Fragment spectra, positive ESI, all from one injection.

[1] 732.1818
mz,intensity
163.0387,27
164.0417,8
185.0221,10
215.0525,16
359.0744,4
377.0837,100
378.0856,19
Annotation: Ion formula probably C32H36NaO18+. The selected precursor is its M+1 isotope peak. Confidence 0.86. RT 3.4 min.

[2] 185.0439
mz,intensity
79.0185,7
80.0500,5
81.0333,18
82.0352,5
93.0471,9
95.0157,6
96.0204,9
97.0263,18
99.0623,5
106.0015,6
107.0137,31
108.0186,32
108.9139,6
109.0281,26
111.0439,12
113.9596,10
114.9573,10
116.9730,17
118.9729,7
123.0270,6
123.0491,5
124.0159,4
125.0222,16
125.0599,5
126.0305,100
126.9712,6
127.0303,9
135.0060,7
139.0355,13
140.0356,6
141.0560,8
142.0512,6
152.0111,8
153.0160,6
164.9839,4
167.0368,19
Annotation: Tentatively 4-O-methylgallic acid, COc1c(O)cc(C(=O)O)cc1O or a related isomer (C8H8O5, [M+H]+). Likely class: Benzene and substituted derivatives. Confidence 0.55. RT 2.9 min.
Ranked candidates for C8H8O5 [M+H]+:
0.30 3-O-methylgallic acid, COc1cc(C(=O)O)cc(O)c1O
0.14 4-O-methylgallic acid, COc1c(O)cc(C(=O)O)cc1O
0.12 Methylgallate, COC(=O)c1cc(O)c(O)c(O)c1
0.44 not listed
Fragment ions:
79.0185: C5H3O+
81.0333: C5H5O+
109.0281: C6H5O2+
111.0439: C6H7O2+
125.0222: C6H5O3+

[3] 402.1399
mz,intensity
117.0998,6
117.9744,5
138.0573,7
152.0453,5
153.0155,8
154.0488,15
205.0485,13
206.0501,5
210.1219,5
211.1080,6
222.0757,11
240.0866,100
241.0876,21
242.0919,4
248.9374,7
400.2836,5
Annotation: Neutral losses: C6H10O5 to 240.0866, C6H12O6 to 222.0757. No confident formula. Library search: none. RT 3.0 min.

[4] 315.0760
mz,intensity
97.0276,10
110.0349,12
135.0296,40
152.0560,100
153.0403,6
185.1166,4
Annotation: Formula candidates: C11H15N4O5S+ (87% of fragment height). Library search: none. RT 3.2 min.

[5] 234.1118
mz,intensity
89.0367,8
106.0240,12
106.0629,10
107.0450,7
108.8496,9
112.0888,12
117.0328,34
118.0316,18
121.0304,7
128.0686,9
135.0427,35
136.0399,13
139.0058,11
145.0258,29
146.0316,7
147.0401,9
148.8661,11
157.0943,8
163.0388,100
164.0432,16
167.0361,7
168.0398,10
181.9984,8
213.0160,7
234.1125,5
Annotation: Ion formula probably C13H16NO3+. Another ion of the same compound would help confirm this. Confidence 0.78. RT 2.9 min.
Fragment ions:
117.0328: C8H5O+
135.0427: C8H7O2+
136.0399: C7H6NO2+
163.0388: C9H7O3+
234.1125: C13H16NO3+ (precursor)

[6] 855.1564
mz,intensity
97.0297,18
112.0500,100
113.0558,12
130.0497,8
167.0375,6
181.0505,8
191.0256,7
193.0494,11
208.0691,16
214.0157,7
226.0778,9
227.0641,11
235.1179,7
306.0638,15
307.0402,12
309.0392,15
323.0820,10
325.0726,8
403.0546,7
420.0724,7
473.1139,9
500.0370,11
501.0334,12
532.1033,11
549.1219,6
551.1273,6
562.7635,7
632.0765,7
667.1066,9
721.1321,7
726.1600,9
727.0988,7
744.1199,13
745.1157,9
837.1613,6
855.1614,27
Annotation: Ion formula probably C27H37N8O20P2+. Confidence 0.58. RT 3.2 min.
Ranked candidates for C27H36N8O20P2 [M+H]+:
0.39 Nc1ccn(C2OC(COP(=O)(O)OC3C(COP(=O)(O)OC4C(CO)OC(n5ccc(=O)[nH]c5=O)C4O)OC(n4ccc(N)nc4=O)C3O)C(O)C2O)c(=O)n1
0.09 Nc1ccn(C2OC(COP(=O)(O)OC3C(COP(=O)(O)OC4C(CO)OC(n5ccc(N)nc5=O)C4O)OC(n4ccc(=O)[nH]c4=O)C3O)C(O)C2O)c(=O)n1
0.52 not listed
Fragment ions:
112.0500: C4H6N3O+
130.0497: C5H8NO3+
855.1614: C27H37N8O20P2+ (precursor)

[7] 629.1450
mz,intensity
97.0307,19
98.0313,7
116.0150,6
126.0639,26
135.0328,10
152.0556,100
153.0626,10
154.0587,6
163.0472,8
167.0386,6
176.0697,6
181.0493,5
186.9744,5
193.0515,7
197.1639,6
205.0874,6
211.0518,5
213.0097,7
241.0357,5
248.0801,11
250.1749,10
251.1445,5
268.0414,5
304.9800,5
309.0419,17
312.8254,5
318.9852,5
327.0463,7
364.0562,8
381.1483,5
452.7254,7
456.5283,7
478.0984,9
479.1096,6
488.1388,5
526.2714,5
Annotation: Ion formula probably C20H26N10O12P+. Confidence 0.58. RT 3.3 min.
Ranked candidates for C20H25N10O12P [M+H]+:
0.32 Nc1nc2c(ncn2C2OC(COP(=O)(O)OC3C(CO)OC(n4cnc5c(=O)[nH]c(N)nc54)C3O)C(O)C2O)c(=O)[nH]1
0.13 Nc1nc2c(ncn2C2OC(COP(=O)(O)OCC3OC(n4cnc5c(=O)[nH]c(N)nc54)C(O)C3O)C(O)C2O)c(=O)[nH]1
0.06 Nc1nc2c(ncn2C2OC(COP(=O)(O)OC3C(O)C(CO)OC3n3cnc4c(=O)[nH]c(N)nc43)C(O)C2O)c(=O)[nH]1
0.49 not listed

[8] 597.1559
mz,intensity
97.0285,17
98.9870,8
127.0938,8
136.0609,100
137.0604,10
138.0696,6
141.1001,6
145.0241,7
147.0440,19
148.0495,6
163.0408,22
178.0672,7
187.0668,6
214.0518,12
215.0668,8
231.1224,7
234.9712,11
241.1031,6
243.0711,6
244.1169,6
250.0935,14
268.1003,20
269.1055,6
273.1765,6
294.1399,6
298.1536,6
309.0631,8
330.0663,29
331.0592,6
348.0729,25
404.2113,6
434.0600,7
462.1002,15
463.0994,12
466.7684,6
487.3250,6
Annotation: Ion C20H26N10O10P+, likely [M+H]+ of C20H25N10O10P; structure open. Likely class: Purine nucleotides. Confidence 0.74. RT 3.4 min.
Ranked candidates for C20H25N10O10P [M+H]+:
0.32 Nc1ncnc2c1ncn2C1OC(COP(=O)(O)OC2C(CO)OC(n3cnc4c(N)ncnc43)C2O)C(O)C1O
0.22 Nc1ncnc2c1ncn2C1OC(COP(=O)(O)OC2C(O)C(CO)OC2n2cnc3c(N)ncnc32)C(O)C1O
0.05 Nc1ncnc2c1ncn2C1OC(CO)C(OP(=O)(O)OC2C(CO)OC(n3cnc4c(N)ncnc43)C2O)C1O
0.04 Nc1ncnc2c1ncn2C1OC(COP(=O)(O)OCC2OC(n3cnc4c(N)ncnc43)C(O)C2O)C(O)C1O
0.37 not listed
Fragment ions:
97.0285: C5H5O2+
137.0604: C8H9O2+
404.2113: C17H26N9O3+

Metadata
Organism: Solanum tuberosum
Instrument: maXis Impact
Preparation in this study: Potato samples processed by six cooking methods, extracted, 5 ul injected on C18 reversed-phase UHPLC, Bruker maXis Impact, positive-mode LC-MS/MS.
Strain: All Blue
Material: potato tuber
Method: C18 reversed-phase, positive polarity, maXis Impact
Treatment: Steamed
Flesh color: Purple
Study: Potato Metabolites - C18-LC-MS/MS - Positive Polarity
Keywords: Potato metabolites
